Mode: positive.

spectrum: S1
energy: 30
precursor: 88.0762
59.050 136 [C3H7O+ loss of CH3N] | 59.913 66 | 62.019 68 | 70.005 73 | 70.066 434 [C4H8N+ loss of H2O] | 71.050 139 [C4H7O+ loss of NH3]
85.898 78 | 88.076 1000 [C4H10NO+ (precursor)]
END
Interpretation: Likely formula C4H9NO ([M+H]+, ion C4H10NO+). It comes off at 12.6 min.
Chance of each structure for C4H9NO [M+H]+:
12% 3-aminobut-3-en-2-ol, C=C(N)C(C)O
4% 1-aminobut-3-en-1-ol, C=CCC(N)O
4% 2-methylazetidin-2-ol, CC1(O)CCN1
80% not listed

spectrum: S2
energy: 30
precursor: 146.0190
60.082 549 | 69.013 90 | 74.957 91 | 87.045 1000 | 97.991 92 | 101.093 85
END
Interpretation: Formula: undetermined. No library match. It comes off at 12.6 min.

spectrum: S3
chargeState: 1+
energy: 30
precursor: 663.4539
57.071 24 | 383.140 73 [C22H24O4P+] | 439.203 413 [C26H32O4P+] | 495.266 1000 [C30H40O4P+] | 551.328 141 [C34H48O4P+]
END
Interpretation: Likely Tris(2,4-di-tert-butylphenyl)phosphate, CC(C)(C)c1ccc(OP(=O)(Oc2ccc(C(C)(C)C)cc2C(C)(C)C)Oc2ccc(C(C)(C)C)cc2C(C)(C)C)c(C(C)(C)C)c1 or a close isomer (C42H63O4P, [M+H]+). It comes off at 12.6 min.
Chance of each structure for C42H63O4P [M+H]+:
43% Tris(2,4-di-tert-butylphenyl)phosphate, CC(C)(C)c1ccc(OP(=O)(Oc2ccc(C(C)(C)C)cc2C(C)(C)C)Oc2ccc(C(C)(C)C)cc2C(C)(C)C)c(C(C)(C)C)c1
3% tris(3,5-ditert-butylphenyl) phosphate, CC(C)(C)c1cc(OP(=O)(Oc2cc(C(C)(C)C)cc(C(C)(C)C)c2)Oc2cc(C(C)(C)C)cc(C(C)(C)C)c2)cc(C(C)(C)C)c1
54% not listed

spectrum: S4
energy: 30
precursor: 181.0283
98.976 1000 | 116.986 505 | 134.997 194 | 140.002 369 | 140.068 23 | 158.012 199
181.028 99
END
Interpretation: Reads as calcium adduct ion (CaC6H9N2O2+). It comes off at 12.6 min.

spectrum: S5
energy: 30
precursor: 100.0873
56.050 89 [C3H6N+ loss of CH4N2] | 57.045 38 | 83.061 1000 [C4H7N2+ loss of NH3] | 100.087 528 [C4H10N3+ (precursor)]
END
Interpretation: Likely formula C4H9N3 ([M+H]+, ion C4H10N3+). It comes off at 12.7 min.

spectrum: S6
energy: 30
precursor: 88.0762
51.029 53 | 59.050 122 [C3H7O+ loss of CH3N] | 70.066 519 [C4H8N+ loss of H2O] | 71.050 133 [C4H7O+ loss of NH3] | 88.076 1000 [C4H10NO+ (precursor)]
END
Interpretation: Likely formula C4H9NO ([M+H]+, ion C4H10NO+). It comes off at 12.7 min.
Chance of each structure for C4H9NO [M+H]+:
12% 3-aminobut-3-en-2-ol, C=C(N)C(C)O
4% 1-aminobut-3-en-1-ol, C=CCC(N)O
4% 2-methylazetidin-2-ol, CC1(O)CCN1
80% not listed

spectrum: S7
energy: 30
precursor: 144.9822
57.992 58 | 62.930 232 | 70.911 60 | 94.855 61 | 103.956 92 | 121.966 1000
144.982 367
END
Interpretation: Likely inorganic or metal-containing ion. It comes off at 12.7 min.

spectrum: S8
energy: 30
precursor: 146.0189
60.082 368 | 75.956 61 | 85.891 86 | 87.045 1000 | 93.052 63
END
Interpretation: Formula: undetermined. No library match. It comes off at 12.7 min.

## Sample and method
Organism or sample type: Mus musculus
Instrument: Thermo Q Exactive HF-X Orbitrap
Genotype: hepatic Pptc7 knockout
Method: HILIC positive mode
Extract: acetonitrile/methanol/water 4/4/2
Material: Liver
Treatment: fasting 18 h
Data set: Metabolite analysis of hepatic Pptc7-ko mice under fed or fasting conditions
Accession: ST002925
